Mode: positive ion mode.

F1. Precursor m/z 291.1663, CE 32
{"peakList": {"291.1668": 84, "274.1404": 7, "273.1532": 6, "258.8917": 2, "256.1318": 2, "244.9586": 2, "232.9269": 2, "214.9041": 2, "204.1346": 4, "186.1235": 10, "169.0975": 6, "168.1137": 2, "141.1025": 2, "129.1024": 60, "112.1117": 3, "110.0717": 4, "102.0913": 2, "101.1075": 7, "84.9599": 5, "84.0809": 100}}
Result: Tentatively Lys-Gly-Ser, NCCCCC(N)C(=O)NCC(=O)NC(CO)C(=O)O or a related isomer (C11H22N4O5, [M+H]+). It comes off at 0.5 min.
Candidates for C11H22N4O5 [M+H]+, with the chance of each: 66% Lys-Gly-Ser, NCCCCC(N)C(=O)NCC(=O)NC(CO)C(=O)O; 34% none of these
Peak assignments: 291.1668 C11H23N4O5+ precursor; 274.1404 C11H20N3O5+ loss of NH3; 186.1235 C8H16N3O2+ loss of C3H7NO3; 169.0975 C8H13N2O2+ loss of C3H10N2O3; 129.1024 C6H13N2O+ loss of C5H10N2O4; 101.1075 C5H13N2+ loss of C6H10N2O5; 84.0809 C5H10N+

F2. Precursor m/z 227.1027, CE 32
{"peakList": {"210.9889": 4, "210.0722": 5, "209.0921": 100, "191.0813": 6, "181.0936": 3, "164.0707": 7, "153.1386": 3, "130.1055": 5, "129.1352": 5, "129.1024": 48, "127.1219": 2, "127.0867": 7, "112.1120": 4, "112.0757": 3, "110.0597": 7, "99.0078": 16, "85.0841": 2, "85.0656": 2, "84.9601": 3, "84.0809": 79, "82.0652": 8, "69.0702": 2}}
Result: Tentatively 4-oxo-4-[(2-oxoazepan-3-yl)amino]but-2-enoic acid, O=C(O)C=CC(=O)NC1CCCCNC1=O or a related isomer (C10H14N2O4, [M+H]+). Likely class: Carboxylic acids and derivatives. It comes off at 0.5 min.
Candidates for C10H14N2O4 [M+H]+, with the chance of each: 35% 4-oxo-4-[(2-oxoazepan-3-yl)amino]but-2-enoic acid, O=C(O)C=CC(=O)NC1CCCCNC1=O; 65% none of these
Peak assignments: 209.0921 C10H13N2O3+ loss of H2O; 191.0813 C10H11N2O2+ loss of 2 H2O; 164.0707 C9H10NO2+ loss of CH5NO2; 129.1024 C6H13N2O+ loss of C4H2O3; 127.0867 C6H11N2O+ loss of C4H4O3; 112.1120 C7H14N+ loss of C3HNO4; 110.0597 C6H8NO+ loss of C4H7NO3; 99.0078 C4H3O3+ loss of C6H12N2O; 84.0809 C5H10N+ loss of C5H5NO4; 82.0652 C5H8N+ loss of C5H7NO4

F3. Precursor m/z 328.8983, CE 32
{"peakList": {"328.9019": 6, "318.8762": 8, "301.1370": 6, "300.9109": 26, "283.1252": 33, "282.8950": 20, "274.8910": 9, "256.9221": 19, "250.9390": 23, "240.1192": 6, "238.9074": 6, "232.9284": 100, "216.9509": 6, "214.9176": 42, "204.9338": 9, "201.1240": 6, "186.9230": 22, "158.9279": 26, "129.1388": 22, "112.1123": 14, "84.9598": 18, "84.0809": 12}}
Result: Fragments with one fitting formula: 112.1123 C7H14N+, 84.0809 C5H10N+. It comes off at 0.5 min.

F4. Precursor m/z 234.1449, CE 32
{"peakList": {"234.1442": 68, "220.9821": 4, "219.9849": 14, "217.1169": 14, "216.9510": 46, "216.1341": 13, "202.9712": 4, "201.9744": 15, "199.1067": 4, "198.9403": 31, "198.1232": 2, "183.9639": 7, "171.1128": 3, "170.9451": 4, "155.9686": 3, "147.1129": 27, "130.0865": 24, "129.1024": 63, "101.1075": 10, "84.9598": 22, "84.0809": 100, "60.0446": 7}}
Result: C9H20N3O4+; most likely C9H19N3O4 as [M+H]+. No structure assigned. Likely class: Carboxylic acids and derivatives. A better scan would help confirm this. It comes off at 0.5 min.
Peak assignments: 234.1442 C9H20N3O4+ precursor; 216.1341 C9H18N3O3+ loss of H2O; 147.1129 C6H15N2O2+ loss of C3H5NO2; 130.0865 C6H12NO2+ loss of C3H8N2O2; 129.1024 C6H13N2O+ loss of C3H7NO3; 101.1075 C5H13N2+ loss of C4H7NO4; 84.0809 C5H10N+ loss of C4H10N2O4; 60.0446 C2H6NO+ loss of C7H14N2O3

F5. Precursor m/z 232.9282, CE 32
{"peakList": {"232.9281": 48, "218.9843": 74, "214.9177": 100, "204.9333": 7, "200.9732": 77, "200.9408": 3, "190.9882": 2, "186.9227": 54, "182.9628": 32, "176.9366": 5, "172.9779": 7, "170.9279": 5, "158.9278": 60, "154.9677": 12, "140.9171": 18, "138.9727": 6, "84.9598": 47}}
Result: Ion formula probably C4H3NaO6PS+. The spectrum may be mixed. It comes off at 0.5 min.

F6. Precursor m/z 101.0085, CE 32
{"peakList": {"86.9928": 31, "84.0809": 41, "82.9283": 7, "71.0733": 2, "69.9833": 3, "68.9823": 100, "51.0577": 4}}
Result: Likely magnesium adduct ion: MgC2H5O3+. It comes off at 0.5 min.

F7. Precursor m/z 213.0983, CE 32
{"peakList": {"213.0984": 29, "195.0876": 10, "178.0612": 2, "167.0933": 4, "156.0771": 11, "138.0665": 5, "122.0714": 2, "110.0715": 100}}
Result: [M+H]+ of C8H12N4O3; probably Gly-his, NCC(=O)NC(Cc1cnc[nH]1)C(=O)O or a near isomer. Likely class: Carboxylic acids and derivatives. It comes off at 0.5 min.
Candidates for C8H12N4O3 [M+H]+, with the chance of each: 75% Gly-his, NCC(=O)NC(Cc1cnc[nH]1)C(=O)O; 25% none of these
Peak assignments: 213.0984 C8H13N4O3+ precursor; 195.0876 C8H11N4O2+ loss of H2O; 167.0933 C7H11N4O+ loss of CH2O2; 156.0771 C6H10N3O2+ loss of C2H3NO; 138.0665 C6H8N3O+ loss of C2H5NO2; 110.0715 C5H8N3+ loss of C3H5NO3

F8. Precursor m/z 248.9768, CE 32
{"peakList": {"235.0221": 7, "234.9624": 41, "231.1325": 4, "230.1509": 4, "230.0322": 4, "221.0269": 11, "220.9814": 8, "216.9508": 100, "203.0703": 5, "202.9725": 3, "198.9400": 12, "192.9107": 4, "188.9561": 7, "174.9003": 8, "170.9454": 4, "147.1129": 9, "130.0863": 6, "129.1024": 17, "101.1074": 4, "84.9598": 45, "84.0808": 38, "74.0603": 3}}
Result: Neutral losses: CH4O to 216.9508. The spectrum may be mixed. It comes off at 0.5 min.

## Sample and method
Species: Homo sapiens
Acquired on: Thermo Q Exactive HF-X Orbitrap
Preparation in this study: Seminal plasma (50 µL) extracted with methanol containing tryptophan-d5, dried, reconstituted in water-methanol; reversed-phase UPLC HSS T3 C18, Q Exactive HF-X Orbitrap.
This injection: birth outcome: Not-live birth; material: seminal plasma; clinical group: low semen quality; chromatography: Reversed phase; Acquity UPLC HSS T3 C18 (100 x 2.1mm, 1.8um)
Study: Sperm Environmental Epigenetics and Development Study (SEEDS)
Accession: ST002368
